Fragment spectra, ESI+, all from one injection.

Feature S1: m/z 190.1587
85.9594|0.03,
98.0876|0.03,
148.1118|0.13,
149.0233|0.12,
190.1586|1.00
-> C13H20N+; most likely C13H19N as [M+H]+. No structure assigned. Retention 3.6 min.

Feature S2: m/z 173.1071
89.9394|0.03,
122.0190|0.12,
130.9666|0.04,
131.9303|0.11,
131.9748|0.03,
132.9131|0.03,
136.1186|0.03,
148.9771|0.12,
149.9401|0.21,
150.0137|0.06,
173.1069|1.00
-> Reads as inorganic or metal-containing ion. This scan alone may not settle the call. Estimated probability 0.78. Retention 3.6 min.

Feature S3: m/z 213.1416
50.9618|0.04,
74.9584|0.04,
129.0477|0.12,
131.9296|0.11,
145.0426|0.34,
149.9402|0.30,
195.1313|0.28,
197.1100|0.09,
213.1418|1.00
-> Reads as inorganic or metal-containing ion. This scan alone may not settle the call. Estimated probability 0.78. Retention 3.6 min.

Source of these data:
Instrument: Q Exactive
Run type: blank
Method: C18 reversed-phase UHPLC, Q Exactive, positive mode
Study: SEED - Rat Cecum
